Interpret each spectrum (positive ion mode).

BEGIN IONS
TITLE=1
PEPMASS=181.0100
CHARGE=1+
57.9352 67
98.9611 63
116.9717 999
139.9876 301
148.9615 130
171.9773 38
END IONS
Reads as inorganic or metal-containing ion. (p = 0.80). Observed at 608 s.

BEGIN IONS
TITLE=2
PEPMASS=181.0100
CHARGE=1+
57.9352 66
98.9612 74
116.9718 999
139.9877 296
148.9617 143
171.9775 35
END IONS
Reads as inorganic or metal-containing ion. (p = 0.80). Observed at 587 s.

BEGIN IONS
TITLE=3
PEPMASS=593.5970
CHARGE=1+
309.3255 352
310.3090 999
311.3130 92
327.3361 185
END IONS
Likely CCCCCCCCCCCCCCCCCC(=O)NCCNC(=O)CCCCCCCCCCCCCCCCC or a close isomer (C38H76N2O2, [M+H]+). (p = 0.75). Observed at 600 s.
Structure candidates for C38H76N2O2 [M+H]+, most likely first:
  CCCCCCCCCCCCCCCCCC(=O)NCCNC(=O)CCCCCCCCCCCCCCCCC (75%)
  not listed (25%)
Assigned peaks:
  m/z 309.3255 C20H41N2+
  m/z 310.3090 C20H40NO+
  m/z 327.3361 C20H43N2O+

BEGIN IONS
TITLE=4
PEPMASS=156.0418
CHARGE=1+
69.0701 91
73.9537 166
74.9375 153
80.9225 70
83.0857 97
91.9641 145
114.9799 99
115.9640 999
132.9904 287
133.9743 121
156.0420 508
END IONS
Reads as inorganic or metal-containing ion. (p = 0.80). Observed at 594 s.

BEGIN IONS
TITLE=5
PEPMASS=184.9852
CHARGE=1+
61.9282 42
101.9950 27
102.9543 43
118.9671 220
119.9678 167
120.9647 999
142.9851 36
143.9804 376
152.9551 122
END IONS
Reads as inorganic or metal-containing ion. (p = 0.80). Observed at 591 s.

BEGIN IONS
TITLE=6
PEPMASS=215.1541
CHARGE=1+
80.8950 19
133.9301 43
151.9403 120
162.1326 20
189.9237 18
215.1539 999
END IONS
Ion formula probably C14H19N2+. Observed at 584 s.

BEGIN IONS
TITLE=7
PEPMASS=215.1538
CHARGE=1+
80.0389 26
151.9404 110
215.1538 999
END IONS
Ion formula probably C14H19N2+. This scan alone may not settle the call. Observed at 615 s.

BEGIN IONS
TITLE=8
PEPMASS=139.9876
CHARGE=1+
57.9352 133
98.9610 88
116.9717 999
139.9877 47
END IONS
Reads as inorganic or metal-containing ion. (p = 0.80). Observed at 617 s.

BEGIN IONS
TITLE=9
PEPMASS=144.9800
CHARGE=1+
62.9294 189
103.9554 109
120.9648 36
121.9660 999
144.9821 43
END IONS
Reads as inorganic or metal-containing ion. This scan alone may not settle the call. (p = 0.78). Observed at 589 s.

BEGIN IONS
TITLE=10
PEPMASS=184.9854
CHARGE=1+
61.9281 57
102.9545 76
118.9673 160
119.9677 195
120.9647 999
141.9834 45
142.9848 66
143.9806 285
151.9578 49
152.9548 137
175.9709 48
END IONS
Reads as inorganic or metal-containing ion. (p = 0.80). Observed at 581 s.

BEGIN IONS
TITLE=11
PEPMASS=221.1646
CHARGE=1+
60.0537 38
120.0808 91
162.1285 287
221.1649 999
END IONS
Likely formula C13H20N2O ([M+H]+, ion C13H21N2O+). This scan alone may not settle the call. (p = 0.82). Observed at 580 s.
Assigned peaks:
  m/z 120.0808 C8H10N+
  m/z 162.1285 C11H16N+ loss of C2H5NO
  m/z 221.1649 precursor

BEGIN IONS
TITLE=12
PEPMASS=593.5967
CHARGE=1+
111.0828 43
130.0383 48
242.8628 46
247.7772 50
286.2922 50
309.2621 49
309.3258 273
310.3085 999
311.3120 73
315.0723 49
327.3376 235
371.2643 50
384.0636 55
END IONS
The ion is C38H77N2O2+. This scan alone may not settle the call. Observed at 579 s.

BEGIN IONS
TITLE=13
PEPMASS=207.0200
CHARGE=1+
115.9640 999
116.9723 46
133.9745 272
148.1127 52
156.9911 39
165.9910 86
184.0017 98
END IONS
Reads as inorganic or metal-containing ion. This scan alone may not settle the call. (p = 0.78). Observed at 584 s.

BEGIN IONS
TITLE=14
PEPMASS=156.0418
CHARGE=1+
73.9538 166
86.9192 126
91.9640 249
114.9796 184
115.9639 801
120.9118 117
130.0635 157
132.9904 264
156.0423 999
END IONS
Reads as inorganic or metal-containing ion. This scan alone may not settle the call. (p = 0.78). Observed at 607 s.

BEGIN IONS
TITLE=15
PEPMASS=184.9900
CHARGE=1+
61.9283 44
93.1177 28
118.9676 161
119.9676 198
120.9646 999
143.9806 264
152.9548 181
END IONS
Reads as inorganic or metal-containing ion. (p = 0.80). Observed at 622 s.

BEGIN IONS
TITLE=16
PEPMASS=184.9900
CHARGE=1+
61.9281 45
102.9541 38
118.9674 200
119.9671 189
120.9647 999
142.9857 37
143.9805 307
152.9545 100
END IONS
Reads as inorganic or metal-containing ion. (p = 0.80). Observed at 602 s.

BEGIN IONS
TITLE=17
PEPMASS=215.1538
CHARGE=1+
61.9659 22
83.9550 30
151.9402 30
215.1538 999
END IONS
Ion formula probably C14H19N2+. This scan alone may not settle the call. Observed at 605 s.

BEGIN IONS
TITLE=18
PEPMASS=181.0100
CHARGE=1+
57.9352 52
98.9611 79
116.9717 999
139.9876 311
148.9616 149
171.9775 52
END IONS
Reads as inorganic or metal-containing ion. (p = 0.80). Observed at 618 s.

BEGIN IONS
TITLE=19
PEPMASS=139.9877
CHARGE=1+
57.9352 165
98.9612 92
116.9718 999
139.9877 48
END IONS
Reads as inorganic or metal-containing ion. (p = 0.80). Observed at 575 s.

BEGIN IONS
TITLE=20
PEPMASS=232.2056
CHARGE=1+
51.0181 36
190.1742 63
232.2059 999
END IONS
Ion formula probably C16H26N+. This scan alone may not settle the call. Observed at 600 s.

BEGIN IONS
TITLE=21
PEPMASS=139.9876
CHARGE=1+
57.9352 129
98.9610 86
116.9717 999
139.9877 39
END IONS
Reads as inorganic or metal-containing ion. (p = 0.80). Observed at 607 s.

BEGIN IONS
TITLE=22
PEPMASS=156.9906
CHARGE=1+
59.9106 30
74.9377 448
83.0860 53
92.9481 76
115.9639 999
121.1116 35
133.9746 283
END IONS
Reads as inorganic or metal-containing ion. (p = 0.80). Observed at 579 s.

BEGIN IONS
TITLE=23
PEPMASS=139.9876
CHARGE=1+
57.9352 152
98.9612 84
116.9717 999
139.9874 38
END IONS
Reads as inorganic or metal-containing ion. (p = 0.80). Observed at 596 s.

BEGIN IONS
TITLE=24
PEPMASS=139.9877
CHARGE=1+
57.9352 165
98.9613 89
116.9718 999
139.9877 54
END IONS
Reads as inorganic or metal-containing ion. (p = 0.80). Observed at 586 s.

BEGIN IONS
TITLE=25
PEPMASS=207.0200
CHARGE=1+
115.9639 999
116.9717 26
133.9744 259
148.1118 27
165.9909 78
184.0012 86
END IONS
Reads as inorganic or metal-containing ion. This scan alone may not settle the call. (p = 0.78). Observed at 608 s.

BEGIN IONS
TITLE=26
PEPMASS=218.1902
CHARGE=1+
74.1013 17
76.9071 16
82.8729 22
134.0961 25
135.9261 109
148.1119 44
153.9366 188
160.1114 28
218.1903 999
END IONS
Ion formula probably C15H24N+. This scan alone may not settle the call. Observed at 577 s.

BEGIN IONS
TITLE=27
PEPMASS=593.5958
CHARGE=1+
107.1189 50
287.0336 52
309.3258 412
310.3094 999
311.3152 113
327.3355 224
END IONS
Likely CCCCCCCCCCCCCCCCCC(=O)NCCNC(=O)CCCCCCCCCCCCCCCCC or a close isomer (C38H76N2O2, [M+H]+). (p = 0.75). Observed at 611 s.
Structure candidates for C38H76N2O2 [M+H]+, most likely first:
  CCCCCCCCCCCCCCCCCC(=O)NCCNC(=O)CCCCCCCCCCCCCCCCC (75%)
  not listed (25%)
Assigned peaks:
  m/z 309.3258 C20H41N2+
  m/z 310.3094 C20H40NO+
  m/z 327.3355 C20H43N2O+

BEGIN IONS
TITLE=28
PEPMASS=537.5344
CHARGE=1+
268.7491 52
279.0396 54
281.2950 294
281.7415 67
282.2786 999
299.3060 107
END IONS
Likely N-[2-(hexadecanoylamino)ethyl]hexadecanamide, CCCCCCCCCCCCCCCC(=O)NCCNC(=O)CCCCCCCCCCCCCCC or a close isomer (C34H68N2O2, [M+H]+). (p = 0.72). Observed at 591 s.
Structure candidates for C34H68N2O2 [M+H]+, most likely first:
  N-[2-(hexadecanoylamino)ethyl]hexadecanamide, CCCCCCCCCCCCCCCC(=O)NCCNC(=O)CCCCCCCCCCCCCCC (72%)
  2-hexyl-N-[2-(2-hexyldecanoylamino)ethyl]decanamide, CCCCCCCCC(CCCCCC)C(=O)NCCNC(=O)C(CCCCCC)CCCCCCCC (4%)
  not listed (24%)
Assigned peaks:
  m/z 281.2950 C18H37N2+
  m/z 282.2786 C18H36NO+
  m/z 299.3060 C18H39N2O+

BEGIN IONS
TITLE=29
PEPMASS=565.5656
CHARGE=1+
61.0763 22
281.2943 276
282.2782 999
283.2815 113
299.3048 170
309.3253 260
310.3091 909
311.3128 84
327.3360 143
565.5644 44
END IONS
Likely N-[2-(hexadecanoylamino)ethyl]octadecanamide, CCCCCCCCCCCCCCCCCC(=O)NCCNC(=O)CCCCCCCCCCCCCCC or a close isomer (C36H72N2O2, [M+H]+). (p = 0.73). Observed at 615 s.
Structure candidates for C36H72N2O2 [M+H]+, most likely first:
  N-[2-(hexadecanoylamino)ethyl]octadecanamide, CCCCCCCCCCCCCCCCCC(=O)NCCNC(=O)CCCCCCCCCCCCCCC (73%)
  not listed (27%)
Assigned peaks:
  m/z 281.2943 C18H37N2+
  m/z 282.2782 C18H36NO+
  m/z 299.3048 C18H39N2O+
  m/z 309.3253 C20H41N2+
  m/z 310.3091 C20H40NO+
  m/z 327.3360 C20H43N2O+
  m/z 565.5644 precursor

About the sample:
Sample origin: Rattus
Acquired on: Q Exactive
Preparation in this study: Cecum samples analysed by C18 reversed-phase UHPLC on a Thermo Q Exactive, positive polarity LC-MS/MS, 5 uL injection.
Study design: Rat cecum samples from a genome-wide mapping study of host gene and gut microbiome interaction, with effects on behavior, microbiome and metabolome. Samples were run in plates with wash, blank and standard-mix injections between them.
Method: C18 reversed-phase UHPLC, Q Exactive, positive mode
Material: cecum
Data set: SEED - Rat Cecum
Repository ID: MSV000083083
